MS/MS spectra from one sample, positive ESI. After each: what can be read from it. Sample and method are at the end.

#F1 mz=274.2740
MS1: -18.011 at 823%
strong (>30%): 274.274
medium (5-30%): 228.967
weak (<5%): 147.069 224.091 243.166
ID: Best ion formula, uncertain: C16H36NO2+. tR 0.3 min. Energy setting: 23.

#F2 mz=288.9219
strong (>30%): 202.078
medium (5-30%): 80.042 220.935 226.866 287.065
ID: Likely inorganic or metal-containing ion. A better scan would help confirm this. tR 0.2 min. Energy setting: 23.

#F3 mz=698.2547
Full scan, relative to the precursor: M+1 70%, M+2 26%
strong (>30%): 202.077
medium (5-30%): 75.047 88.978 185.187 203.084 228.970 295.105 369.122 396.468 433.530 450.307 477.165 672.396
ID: No confident match or formula. tR 0.3 min. Energy setting: 23.

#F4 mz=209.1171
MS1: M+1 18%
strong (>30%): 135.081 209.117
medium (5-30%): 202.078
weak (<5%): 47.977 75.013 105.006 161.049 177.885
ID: Best ion formula, uncertain: C12H17O3+. tR 0.2 min. Energy setting: 23.
Fragment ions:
- 135.081 C9H11O+ (C3H6O2 lost)
- 209.117 C12H17O3+ precursor

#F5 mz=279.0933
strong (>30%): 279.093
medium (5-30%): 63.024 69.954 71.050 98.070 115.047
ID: Best ion formula, uncertain: C8H15N4O7+. tR 0.3 min. Energy setting: 23.

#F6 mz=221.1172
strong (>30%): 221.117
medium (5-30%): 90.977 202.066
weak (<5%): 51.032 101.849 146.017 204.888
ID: Best ion formula, uncertain: C13H17O3+. May be an in-source fragment. tR 0.3 min. Energy setting: 23.

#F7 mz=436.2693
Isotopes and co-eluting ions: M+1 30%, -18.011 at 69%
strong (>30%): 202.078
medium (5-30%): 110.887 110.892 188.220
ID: Best ion formula, uncertain: C24H38NO6+. tR 0.2 min. Energy setting: 23.
Fragment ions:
- 202.078 C16H10+•

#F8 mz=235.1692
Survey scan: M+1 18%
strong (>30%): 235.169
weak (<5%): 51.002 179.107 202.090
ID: The ion is C15H23O2+. A better scan would help confirm this. tR 0.2 min. Energy setting: 23.

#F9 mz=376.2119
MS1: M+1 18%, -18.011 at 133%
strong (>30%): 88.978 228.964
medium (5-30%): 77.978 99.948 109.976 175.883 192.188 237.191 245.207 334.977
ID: Best ion formula, uncertain: C21H30NO5+. This ion alone may not settle the call. Much of the strong signal is not assigned to this ion. tR 0.2 min. Energy setting: 23.

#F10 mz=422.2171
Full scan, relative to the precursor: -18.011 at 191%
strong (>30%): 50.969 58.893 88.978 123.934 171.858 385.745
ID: Best ion formula, uncertain: C22H32NO7+. A better scan would help confirm this. Much of the strong signal is not assigned to this ion. tR 0.4 min. Energy setting: 23.

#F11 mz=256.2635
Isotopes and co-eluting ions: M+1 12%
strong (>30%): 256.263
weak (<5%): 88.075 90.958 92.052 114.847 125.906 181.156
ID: Best ion formula, uncertain: C16H34NO+. tR 0.3 min. Energy setting: 23.

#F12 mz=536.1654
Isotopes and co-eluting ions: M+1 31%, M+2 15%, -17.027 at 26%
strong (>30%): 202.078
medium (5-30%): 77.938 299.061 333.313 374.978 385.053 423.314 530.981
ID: Likely siloxane background ion. A better scan would help confirm this. tR 0.3 min. Energy setting: 23.

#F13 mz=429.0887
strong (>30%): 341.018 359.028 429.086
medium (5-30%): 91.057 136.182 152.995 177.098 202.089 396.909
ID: Likely siloxane background ion. The spectrum may be mixed. tR 0.4 min. Energy setting: 23.

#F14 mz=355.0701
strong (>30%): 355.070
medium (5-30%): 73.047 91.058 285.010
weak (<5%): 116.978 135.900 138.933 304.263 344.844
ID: Likely siloxane background ion. tR 0.3 min. Energy setting: 23.

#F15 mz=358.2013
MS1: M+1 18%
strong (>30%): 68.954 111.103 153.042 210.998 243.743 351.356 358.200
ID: Best ion formula, uncertain: C21H28NO4+. A better scan would help confirm this. Much of the strong signal is not assigned to this ion. tR 0.2 min. Energy setting: 23.

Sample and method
Source: Homo sapiens
Mass spectrometer: Thermo Orbitrap Exploris 240
Study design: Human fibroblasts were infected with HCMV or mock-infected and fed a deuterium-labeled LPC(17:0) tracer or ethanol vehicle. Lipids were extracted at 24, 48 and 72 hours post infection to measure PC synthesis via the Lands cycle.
Time: 48 hours post infection
Strain: HFF-hTERT fibroblasts
Treatment: mock infection
Material: cultured fibroblast cells
Sample metadata: infection status: Uninfected
Title: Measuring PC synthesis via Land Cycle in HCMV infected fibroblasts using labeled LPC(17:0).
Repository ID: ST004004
